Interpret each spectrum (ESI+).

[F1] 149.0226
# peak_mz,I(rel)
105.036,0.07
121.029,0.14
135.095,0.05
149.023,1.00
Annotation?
Ion formula probably C8H5O3+. RT 361 s.
Assigned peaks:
- m/z 121.029 C7H5O2+
- m/z 149.023 C8H5O3+ precursor

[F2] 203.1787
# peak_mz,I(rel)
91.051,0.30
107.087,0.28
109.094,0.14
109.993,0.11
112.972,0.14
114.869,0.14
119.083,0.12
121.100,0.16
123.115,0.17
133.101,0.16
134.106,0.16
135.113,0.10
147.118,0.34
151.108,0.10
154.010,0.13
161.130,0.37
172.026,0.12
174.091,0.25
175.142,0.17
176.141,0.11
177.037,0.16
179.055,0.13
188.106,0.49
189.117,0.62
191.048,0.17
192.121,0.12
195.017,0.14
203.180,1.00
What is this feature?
Ion formula probably C15H23+. Some main peaks are unassigned, so the spectrum may be mixed. RT 361 s.

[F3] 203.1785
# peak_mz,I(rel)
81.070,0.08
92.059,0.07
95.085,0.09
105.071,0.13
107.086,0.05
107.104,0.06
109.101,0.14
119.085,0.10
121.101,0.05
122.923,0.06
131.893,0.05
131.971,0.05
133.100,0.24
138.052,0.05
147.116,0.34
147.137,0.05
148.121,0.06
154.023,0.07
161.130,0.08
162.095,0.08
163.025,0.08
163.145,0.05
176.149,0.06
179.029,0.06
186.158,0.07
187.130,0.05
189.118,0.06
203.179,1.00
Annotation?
Composition C15H23+; not identified further. RT 362 s.

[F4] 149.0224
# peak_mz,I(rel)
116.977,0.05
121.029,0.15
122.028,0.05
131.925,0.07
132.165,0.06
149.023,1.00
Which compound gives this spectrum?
Ion formula probably C8H5O3+. This scan alone may not settle the call. RT 363 s.

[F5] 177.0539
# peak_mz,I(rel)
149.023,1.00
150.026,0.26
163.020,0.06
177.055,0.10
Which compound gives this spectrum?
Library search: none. Candidate ion formulas, none certain: C10H9O3+ (score 0.61, explains 31%). Mass differences fit C2H4 to 149.023. RT 363 s.

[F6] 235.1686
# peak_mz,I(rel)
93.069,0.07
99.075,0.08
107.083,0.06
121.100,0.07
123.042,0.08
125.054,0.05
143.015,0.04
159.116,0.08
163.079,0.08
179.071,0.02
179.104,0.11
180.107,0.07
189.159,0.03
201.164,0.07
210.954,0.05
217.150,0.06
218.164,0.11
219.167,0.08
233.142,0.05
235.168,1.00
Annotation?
Ion formula probably C15H23O2+. This scan alone may not settle the call. RT 367 s.

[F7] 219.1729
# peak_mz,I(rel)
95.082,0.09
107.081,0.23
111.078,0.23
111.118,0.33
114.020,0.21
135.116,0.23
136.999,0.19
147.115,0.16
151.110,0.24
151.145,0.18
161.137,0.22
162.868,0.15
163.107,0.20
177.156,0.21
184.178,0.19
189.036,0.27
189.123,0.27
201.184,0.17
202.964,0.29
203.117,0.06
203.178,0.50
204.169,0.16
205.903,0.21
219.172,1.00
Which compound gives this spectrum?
Composition C15H23O+; not identified further. This scan alone may not settle the call. Some main peaks are unassigned, so the spectrum may be mixed. RT 368 s.

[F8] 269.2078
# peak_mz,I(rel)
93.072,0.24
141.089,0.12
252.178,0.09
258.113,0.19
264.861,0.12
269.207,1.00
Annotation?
Composition C14H30NaO3+; not identified further. Another ion of the same compound would help confirm this. RT 369 s.

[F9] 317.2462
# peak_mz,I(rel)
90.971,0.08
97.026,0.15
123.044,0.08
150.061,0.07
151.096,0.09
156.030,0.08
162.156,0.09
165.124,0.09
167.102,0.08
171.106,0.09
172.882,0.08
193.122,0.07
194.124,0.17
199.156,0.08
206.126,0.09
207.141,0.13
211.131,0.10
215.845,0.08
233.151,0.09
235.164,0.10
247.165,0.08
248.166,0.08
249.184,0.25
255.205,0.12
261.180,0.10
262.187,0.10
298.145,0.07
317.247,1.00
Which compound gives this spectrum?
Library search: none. No formula scored well. Mass differences fit C5H8 to 249.184. RT 371 s.

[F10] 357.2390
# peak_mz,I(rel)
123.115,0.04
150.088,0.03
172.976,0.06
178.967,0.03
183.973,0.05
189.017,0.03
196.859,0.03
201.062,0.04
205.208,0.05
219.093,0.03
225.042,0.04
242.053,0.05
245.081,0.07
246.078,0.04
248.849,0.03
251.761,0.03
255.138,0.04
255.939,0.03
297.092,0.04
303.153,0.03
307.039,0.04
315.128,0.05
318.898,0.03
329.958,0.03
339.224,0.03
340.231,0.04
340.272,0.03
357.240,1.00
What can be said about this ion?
Ion formula probably C21H34NaO3+. Another ion of the same compound would help confirm this. RT 372 s.

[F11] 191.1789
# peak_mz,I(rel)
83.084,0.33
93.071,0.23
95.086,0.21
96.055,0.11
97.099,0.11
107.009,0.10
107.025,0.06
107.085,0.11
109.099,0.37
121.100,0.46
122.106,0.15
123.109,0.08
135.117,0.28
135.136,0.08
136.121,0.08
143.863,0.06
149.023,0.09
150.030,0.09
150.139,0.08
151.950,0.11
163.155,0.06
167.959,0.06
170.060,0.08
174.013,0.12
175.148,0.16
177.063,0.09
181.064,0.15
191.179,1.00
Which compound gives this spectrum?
Composition C14H23+; not identified further. RT 372 s.

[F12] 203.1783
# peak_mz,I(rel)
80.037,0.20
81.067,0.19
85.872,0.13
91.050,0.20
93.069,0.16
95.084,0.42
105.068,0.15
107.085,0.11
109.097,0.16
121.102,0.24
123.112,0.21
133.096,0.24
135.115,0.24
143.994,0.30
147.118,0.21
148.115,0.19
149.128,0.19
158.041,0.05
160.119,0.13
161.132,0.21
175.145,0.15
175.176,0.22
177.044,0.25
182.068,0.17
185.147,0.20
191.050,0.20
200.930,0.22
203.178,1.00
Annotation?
Ion formula probably C15H23+. Some main peaks are unassigned, so the spectrum may be mixed. RT 374 s.

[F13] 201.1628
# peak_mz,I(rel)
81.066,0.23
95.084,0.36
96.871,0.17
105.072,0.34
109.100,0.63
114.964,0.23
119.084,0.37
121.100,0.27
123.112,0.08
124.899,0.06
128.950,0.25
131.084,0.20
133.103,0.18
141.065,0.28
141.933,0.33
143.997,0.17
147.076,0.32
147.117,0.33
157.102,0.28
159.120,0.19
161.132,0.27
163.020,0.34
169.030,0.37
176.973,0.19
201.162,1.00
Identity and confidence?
Ion formula probably C15H21+. RT 377 s.

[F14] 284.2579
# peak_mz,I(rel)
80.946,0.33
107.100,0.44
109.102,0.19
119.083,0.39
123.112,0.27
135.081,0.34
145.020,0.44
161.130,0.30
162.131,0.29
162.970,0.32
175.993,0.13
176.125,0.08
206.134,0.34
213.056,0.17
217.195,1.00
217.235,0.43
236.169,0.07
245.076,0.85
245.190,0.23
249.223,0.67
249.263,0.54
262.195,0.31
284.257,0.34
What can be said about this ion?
Ion formula probably C17H34NO2+. Some main peaks are unassigned, so the spectrum may be mixed. RT 387 s.

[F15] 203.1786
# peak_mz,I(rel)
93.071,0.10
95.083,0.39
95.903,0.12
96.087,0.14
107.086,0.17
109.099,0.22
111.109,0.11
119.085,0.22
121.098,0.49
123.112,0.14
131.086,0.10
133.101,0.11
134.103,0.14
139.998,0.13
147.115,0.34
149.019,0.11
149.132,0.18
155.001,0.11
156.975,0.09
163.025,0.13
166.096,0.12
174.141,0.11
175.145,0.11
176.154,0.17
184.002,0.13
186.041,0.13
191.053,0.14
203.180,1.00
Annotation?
Ion formula probably C15H23+. Some main peaks are unassigned, so the spectrum may be mixed. RT 388 s.

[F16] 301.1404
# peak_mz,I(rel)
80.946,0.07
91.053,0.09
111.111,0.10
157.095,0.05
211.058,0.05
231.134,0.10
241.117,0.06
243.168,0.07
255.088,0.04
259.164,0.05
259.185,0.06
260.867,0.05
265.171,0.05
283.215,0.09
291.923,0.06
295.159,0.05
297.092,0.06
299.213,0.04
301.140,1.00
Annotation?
Composition C16H22NaO4+; not identified further. Another ion of the same compound would help confirm this. RT 390 s.

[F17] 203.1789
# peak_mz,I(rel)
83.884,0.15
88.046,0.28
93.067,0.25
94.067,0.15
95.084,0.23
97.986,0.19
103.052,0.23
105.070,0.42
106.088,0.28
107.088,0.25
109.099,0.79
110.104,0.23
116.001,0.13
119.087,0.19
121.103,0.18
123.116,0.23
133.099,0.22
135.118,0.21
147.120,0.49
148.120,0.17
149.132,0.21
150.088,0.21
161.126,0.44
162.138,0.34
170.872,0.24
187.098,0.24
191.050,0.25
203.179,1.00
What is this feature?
Composition C15H23+; not identified further. Some main peaks are unassigned, so the spectrum may be mixed. RT 390 s.

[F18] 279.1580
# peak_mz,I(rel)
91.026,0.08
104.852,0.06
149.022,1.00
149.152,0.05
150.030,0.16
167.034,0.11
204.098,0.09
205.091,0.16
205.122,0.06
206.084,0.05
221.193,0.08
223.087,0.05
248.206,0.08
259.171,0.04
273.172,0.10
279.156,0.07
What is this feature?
Ion C16H23O4+, likely [M+H]+ of C16H22O4; structure open. Some main peaks are unassigned, so the spectrum may be mixed. RT 390 s.

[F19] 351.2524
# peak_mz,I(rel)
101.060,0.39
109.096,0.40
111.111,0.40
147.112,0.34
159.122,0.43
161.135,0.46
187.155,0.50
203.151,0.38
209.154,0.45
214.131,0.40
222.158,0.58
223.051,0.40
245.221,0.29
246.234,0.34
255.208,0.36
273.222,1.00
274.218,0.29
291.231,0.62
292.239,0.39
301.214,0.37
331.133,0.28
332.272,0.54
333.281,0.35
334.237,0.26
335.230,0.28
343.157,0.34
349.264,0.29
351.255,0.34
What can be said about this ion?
Ion formula probably C21H35O4+. Some main peaks are unassigned, so the spectrum may be mixed. RT 390 s.

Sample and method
Organism listed for the study: Homo sapiens
Mass spectrometer: maXis
Study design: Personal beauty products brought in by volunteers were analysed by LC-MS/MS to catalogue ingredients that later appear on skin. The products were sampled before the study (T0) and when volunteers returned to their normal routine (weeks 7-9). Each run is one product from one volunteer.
Sample metadata: method: UPLC-Q-TOF maXis positive mode; material: personal beauty product
Dataset: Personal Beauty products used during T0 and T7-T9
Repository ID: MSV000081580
